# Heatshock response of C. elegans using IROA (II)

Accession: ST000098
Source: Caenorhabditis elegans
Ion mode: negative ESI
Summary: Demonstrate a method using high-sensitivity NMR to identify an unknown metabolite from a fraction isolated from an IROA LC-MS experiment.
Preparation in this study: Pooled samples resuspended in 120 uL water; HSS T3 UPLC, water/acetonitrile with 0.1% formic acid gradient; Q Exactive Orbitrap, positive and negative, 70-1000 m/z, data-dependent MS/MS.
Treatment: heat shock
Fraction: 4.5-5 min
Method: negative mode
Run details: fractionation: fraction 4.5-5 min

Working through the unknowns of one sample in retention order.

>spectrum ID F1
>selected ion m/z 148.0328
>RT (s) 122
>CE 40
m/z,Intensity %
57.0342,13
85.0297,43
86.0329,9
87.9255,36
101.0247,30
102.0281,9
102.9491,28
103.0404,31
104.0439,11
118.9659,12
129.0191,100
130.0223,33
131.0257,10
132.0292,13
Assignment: Ion formula C5H7O5-; adduct and structure open. What was isolated is the M+1 isotope of that ion.

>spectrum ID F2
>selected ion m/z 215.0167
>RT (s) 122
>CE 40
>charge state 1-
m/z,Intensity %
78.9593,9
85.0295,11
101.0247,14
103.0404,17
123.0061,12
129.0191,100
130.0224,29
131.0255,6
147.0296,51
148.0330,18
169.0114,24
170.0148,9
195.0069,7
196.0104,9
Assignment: Neutral losses: CH2O2 to 169.0114.

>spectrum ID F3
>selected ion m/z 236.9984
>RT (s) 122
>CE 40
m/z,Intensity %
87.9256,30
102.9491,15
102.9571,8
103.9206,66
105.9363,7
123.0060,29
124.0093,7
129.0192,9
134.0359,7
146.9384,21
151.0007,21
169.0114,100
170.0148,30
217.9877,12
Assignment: Likely iron adduct ion: FeC7H14O3Cl-.
